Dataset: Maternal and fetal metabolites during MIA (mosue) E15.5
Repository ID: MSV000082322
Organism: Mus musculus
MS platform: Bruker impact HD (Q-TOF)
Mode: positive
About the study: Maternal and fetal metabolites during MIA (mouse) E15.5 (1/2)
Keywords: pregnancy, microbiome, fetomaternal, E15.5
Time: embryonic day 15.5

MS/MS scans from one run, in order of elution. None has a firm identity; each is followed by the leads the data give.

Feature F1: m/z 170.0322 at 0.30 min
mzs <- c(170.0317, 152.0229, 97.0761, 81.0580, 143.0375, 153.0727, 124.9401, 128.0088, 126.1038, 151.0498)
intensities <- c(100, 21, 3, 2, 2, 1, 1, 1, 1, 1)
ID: Tentative composition C4H9KN3O2+. Another ion of the same compound would help confirm this.

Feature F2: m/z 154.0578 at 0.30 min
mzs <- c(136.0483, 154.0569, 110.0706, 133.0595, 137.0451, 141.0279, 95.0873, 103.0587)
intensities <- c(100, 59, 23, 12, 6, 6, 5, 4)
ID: [M+Na]+ of C4H9N3O2, probably Creatine, CN(CC(=O)O)C(=N)N. Another ion of the same compound would help confirm this.
Peak assignments: 136.0483 C4H7N3NaO+ (H2O lost); 154.0569 C4H9N3NaO2+ (precursor)

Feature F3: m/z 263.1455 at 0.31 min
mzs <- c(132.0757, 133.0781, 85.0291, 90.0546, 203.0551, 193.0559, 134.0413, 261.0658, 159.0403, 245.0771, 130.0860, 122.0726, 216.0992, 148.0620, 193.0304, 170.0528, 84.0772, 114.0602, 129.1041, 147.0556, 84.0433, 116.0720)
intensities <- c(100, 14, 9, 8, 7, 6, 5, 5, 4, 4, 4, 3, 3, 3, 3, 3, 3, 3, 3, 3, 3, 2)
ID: [2M+H]+ of C4H9N3O2, probably Creatine, CN(CC(=O)O)C(=N)N. Another ion of the same compound would help confirm this.
Peak assignments: 90.0546 C3H8NO2+ (C5H11N5O2 lost); 132.0757 C4H10N3O2+ (C4H9N3O2 lost)

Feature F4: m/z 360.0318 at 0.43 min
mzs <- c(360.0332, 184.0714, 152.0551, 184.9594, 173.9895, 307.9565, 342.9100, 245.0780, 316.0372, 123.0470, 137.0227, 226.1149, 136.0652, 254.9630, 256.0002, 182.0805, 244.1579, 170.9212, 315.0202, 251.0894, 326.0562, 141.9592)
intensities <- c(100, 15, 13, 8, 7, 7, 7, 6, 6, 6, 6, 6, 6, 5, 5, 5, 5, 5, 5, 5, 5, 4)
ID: Candidate ion formulas, none certain: C12H14N3O6S2+ 0.19. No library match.

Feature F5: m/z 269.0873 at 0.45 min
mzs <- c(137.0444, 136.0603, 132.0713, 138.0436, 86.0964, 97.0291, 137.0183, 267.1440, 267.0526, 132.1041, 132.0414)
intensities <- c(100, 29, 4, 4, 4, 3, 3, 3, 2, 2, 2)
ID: [M+H]+ of C10H12N4O5, probably Inosine, O=c1nc[nH]c2c1ncn2C1OC(CO)C(O)C1O.
Peak assignments: 136.0603 C4H10NO4+ (C6H3N3O lost); 137.0444 C5H5N4O+ (piece *n1cnc2c(=O)nc[nH]c21)
Ranked candidates for C10H12N4O5 [M+H]+: Inosine, O=c1nc[nH]c2c1ncn2C1OC(CO)C(O)C1O, p=0.88; none of these, p=0.12

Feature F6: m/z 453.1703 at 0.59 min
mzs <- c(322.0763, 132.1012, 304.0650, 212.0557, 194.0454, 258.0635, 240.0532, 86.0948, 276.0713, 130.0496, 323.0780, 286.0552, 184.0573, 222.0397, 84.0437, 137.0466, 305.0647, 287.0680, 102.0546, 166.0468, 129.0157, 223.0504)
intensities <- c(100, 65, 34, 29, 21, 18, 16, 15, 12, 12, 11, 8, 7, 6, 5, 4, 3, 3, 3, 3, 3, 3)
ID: Small ions: 130.0496 C5H8NO3+, 84.0437 C4H6NO+. Formula: undetermined. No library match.

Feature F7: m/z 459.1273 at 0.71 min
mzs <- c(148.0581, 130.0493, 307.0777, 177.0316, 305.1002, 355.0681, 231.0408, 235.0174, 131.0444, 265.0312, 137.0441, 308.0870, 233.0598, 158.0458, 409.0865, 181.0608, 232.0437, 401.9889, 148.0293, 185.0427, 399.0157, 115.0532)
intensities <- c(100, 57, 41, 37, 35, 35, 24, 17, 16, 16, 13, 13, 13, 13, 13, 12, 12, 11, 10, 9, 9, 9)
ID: Reads as metal adduct ion.

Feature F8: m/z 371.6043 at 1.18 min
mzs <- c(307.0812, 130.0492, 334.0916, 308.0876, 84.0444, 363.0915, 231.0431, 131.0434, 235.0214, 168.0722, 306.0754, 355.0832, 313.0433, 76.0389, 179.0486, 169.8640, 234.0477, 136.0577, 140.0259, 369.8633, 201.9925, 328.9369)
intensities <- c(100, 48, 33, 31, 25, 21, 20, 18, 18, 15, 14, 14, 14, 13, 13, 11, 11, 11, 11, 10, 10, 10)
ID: Small ions: 130.0492 C5H8NO3+, 84.0444 C4H6NO+, 76.0389 C2H6NO2+. Commonly read as 84.0444 (glutamate or glutamine fragment), though other structures fit. Formula: undetermined. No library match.

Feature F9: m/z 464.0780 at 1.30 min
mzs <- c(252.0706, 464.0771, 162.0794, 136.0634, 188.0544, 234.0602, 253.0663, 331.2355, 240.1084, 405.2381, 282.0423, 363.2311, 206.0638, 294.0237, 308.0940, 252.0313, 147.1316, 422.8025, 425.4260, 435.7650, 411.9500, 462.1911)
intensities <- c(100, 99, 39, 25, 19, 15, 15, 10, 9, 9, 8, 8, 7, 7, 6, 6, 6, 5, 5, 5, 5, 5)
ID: Tentatively N(6)-(1,2-dicarboxyethyl)-AMP, O=C(O)CC(Nc1ncnc2c1ncn2C1OC(COP(=O)(O)O)C(O)C1O)C(=O)O (C14H18N5O11P, [M+H]+). Likely class: Purine nucleotides.
Peak assignments: 253.0663 C7H13N2O8+; 464.0771 C14H19N5O11P+ (precursor)
Ranked candidates for C14H18N5O11P [M+H]+: N(6)-(1,2-dicarboxyethyl)-AMP, O=C(O)CC(Nc1ncnc2c1ncn2C1OC(COP(=O)(O)O)C(O)C1O)C(=O)O, p=0.51; none of these, p=0.49

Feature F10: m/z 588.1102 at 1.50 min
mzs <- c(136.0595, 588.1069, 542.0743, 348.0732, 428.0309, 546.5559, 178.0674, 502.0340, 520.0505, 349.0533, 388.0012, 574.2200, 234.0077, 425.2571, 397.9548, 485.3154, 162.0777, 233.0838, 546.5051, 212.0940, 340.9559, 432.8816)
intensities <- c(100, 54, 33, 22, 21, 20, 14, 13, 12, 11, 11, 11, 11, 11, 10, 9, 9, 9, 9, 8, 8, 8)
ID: C17H28N5O14P2+; most likely C17H27N5O14P2 as [M+H]+. No structure assigned.
Peak assignments: 136.0595 C4H10NO4+; 340.9559 C7H7N2O10P2+; 502.0340 C12H18N5O13P2+ (C5H10O lost); 588.1069 C17H28N5O14P2+ (precursor)
Ranked candidates for C17H27N5O14P2 [M+H]+: Nc1ncnc2c1ncn2C1OC(COP(=O)(O)CP(=O)(O)OC2OC(CO)C(O)C(O)C2O)C(O)C1O, p=0.35; Nc1ncnc2c1ncn2C1OC(COP(=O)(O)OP(=O)(O)OC2CC(CO)C(O)C(O)C2O)C(O)C1O, p=0.22; CCOC1OC(COP(=O)(O)OP(=O)(O)OCC2OC(n3cnc4c(N)ncnc43)C(O)C2O)C(O)C1O, p=0.15; none of these, p=0.28

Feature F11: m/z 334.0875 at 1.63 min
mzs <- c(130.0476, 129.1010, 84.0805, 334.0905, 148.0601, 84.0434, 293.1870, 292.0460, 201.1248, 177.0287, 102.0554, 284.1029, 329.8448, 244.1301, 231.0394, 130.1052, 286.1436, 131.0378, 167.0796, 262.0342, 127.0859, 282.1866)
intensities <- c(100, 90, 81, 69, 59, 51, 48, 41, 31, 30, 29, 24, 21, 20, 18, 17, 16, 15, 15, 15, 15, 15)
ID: Small ions: 84.0805 C5H10N+, 84.0434 C4H6NO+. Commonly read as 84.0805 (lysine or pipecolate immonium), 84.0434 (glutamate or glutamine fragment), though other structures fit. Formula: undetermined. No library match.

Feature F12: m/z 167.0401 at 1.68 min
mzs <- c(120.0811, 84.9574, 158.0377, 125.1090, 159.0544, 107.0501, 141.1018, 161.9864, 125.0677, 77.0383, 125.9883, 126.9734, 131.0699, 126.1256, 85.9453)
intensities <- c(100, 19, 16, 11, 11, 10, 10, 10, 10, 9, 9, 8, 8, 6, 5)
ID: Formula: undetermined. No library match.

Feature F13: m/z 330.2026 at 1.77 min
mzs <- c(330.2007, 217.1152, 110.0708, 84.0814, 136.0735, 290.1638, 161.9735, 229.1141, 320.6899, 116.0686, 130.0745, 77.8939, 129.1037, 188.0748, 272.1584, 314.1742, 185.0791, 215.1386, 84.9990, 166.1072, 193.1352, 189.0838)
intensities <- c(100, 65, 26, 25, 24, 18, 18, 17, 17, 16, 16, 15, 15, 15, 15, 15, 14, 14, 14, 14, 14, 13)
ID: Tentative composition C15H28N3O5+. This spectrum alone may not be enough to confirm it.

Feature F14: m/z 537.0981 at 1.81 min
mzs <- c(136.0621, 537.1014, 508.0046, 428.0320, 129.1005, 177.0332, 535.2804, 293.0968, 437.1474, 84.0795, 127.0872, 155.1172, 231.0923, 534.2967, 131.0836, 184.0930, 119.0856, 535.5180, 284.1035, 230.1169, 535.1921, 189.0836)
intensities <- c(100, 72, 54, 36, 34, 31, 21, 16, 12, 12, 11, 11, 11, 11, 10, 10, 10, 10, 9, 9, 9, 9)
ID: Small ions: 155.1172 C8H15N2O+, 119.0856 C9H11+, 84.0795 C5H10N+. Formula: undetermined. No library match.

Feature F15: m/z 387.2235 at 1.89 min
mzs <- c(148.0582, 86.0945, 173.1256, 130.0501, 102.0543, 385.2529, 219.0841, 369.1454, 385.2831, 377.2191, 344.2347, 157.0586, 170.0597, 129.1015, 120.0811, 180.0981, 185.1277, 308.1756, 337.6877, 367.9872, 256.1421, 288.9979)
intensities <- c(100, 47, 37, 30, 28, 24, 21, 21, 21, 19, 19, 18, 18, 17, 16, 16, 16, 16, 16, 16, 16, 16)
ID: Small ions: 130.0501 C5H8NO3+, 102.0543 C4H8NO2+. Formula: undetermined. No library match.

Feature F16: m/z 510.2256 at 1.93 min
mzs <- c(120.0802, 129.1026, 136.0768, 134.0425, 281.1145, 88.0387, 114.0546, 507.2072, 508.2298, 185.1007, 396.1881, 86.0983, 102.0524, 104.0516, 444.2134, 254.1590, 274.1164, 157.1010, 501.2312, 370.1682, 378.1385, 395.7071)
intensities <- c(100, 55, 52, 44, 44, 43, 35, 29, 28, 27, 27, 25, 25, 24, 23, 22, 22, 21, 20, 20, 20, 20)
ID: Small ions: 157.1010 C12H13+, 120.0802 C8H10N+, 114.0546 C5H8NO2+, 88.0387 C3H6NO2+. Commonly read as 120.0802 (phenylalanine immonium), though other structures fit. Formula: undetermined. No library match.

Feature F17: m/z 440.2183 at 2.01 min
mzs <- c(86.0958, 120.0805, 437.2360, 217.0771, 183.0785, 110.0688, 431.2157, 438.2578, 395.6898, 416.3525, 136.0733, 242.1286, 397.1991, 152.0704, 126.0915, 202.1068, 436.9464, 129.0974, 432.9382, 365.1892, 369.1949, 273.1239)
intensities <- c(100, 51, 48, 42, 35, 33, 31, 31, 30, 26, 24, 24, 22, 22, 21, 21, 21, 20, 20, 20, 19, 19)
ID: Small ions: 152.0704 C8H10NO2+, 126.0915 C7H12NO+, 120.0805 C8H10N+, 86.0958 C5H12N+. Commonly read as 120.0805 (phenylalanine immonium), 86.0958 (leucine or isoleucine immonium), though other structures fit. Formula: undetermined. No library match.

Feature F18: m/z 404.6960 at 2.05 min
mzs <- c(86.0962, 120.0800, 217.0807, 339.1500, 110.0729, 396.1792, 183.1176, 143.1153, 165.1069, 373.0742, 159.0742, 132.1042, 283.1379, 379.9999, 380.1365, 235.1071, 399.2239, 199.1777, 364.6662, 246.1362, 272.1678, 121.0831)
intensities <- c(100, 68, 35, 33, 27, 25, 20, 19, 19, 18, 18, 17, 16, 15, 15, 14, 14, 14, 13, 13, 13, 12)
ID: Small ions: 120.0800 C8H10N+, 86.0962 C5H12N+. Commonly read as 120.0800 (phenylalanine immonium), 86.0962 (leucine or isoleucine immonium), though other structures fit. Formula: undetermined. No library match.

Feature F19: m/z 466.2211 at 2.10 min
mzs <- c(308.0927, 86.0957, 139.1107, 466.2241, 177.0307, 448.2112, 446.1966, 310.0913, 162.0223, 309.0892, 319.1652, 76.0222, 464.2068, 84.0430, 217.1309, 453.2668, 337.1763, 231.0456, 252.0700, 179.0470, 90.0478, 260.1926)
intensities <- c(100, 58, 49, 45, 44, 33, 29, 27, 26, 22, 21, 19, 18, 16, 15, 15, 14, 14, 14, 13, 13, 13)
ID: Neutral losses: C5H7NO3 to 337.1763. Small ions: 86.0957 C5H12N+. Commonly read as 86.0957 (leucine or isoleucine immonium), though other structures fit. Formula: undetermined. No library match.

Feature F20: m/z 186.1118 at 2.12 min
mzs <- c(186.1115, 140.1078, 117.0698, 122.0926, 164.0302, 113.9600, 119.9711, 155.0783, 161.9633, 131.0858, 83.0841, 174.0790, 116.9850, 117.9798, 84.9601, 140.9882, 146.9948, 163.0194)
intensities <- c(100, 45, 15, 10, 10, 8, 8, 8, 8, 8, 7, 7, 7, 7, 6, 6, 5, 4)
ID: Tentative composition C9H16NO3+. Another ion of the same compound would help confirm this.

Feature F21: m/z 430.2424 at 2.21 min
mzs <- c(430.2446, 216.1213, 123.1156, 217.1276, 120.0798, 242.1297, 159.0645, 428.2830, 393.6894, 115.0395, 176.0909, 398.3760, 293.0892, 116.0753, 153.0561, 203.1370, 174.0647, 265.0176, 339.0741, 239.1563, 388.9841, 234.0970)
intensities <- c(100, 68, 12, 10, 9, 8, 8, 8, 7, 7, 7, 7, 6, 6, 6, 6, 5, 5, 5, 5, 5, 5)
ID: Small ions: 123.1156 C9H15+, 120.0798 C8H10N+. Formula: undetermined. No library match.

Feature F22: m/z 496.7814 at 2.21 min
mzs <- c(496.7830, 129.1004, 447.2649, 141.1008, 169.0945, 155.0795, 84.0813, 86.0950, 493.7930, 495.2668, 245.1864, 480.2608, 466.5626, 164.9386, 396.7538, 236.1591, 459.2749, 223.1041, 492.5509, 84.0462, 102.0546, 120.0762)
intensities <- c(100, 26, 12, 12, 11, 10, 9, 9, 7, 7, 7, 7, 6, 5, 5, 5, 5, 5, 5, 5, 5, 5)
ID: Small ions: 102.0546 C4H8NO2+, 84.0813 C5H10N+. Commonly read as 84.0813 (lysine or pipecolate immonium), though other structures fit. Formula: undetermined. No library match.
